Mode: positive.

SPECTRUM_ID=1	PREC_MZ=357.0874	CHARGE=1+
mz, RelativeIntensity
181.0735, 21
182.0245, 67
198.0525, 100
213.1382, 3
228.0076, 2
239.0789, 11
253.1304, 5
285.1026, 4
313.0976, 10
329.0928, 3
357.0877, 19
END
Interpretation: [M+Na]+ of C16H18N2O4S; probably Penicillin G, CC1(C)SC2C(NC(=O)Cc3ccccc3)C(=O)N2C1C(=O)O or a near isomer. tR 3.8 min.
Fragment ions: 357.0877: C16H18N2NaO4S+ precursor | 313.0976: C15H18N2NaO2S+ (CO2 lost) | 285.1026: C14H18N2NaOS+ (C2O3 lost) | 253.1304: C14H18N2NaO+ | 239.0789: C12H12N2NaO2+ | 198.0525: C10H9NNaO2+ | 182.0245: C6H9NNaO2S+ | 181.0735: C10H10N2Na+
Candidates for C16H18N2O4S [M+Na]+, with the chance of each: Penicillin G, CC1(C)SC2C(NC(=O)Cc3ccccc3)C(=O)N2C1C(=O)O, p=0.89 | other, p=0.11

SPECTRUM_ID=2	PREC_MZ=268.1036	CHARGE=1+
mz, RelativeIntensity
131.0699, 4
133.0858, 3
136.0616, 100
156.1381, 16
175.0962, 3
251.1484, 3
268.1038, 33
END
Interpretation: [M+H]+ of C10H13N5O4; a weak lead is Adenosine, Nc1ncnc2c1ncn2C1OC(CO)C(O)C1O or something close to it. tR 3.9 min.
Fragment ions: 268.1038: C10H14N5O4+ precursor | 136.0616: C5H6N5+
Candidates for C10H13N5O4 [M+H]+, with the chance of each: Adenosine, Nc1ncnc2c1ncn2C1OC(CO)C(O)C1O, p=0.49 | other, p=0.51

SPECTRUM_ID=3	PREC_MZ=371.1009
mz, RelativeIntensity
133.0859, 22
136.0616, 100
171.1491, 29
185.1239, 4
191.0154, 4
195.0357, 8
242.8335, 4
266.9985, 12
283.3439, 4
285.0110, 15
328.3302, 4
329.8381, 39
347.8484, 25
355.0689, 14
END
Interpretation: Likely siloxane background ion. This scan alone may not settle the call. tR 3.7 min.

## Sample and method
Organism: Homo sapiens
MS platform: LTQ Orbitrap Velos
Preparation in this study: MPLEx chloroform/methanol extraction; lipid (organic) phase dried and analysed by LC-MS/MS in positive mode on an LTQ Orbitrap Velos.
Sample: time: 7 hours; treatment: MERS-CoV expressing RFP infection; method: lipidomics, positive mode; material: Calu-3 2B4 cells
Dataset: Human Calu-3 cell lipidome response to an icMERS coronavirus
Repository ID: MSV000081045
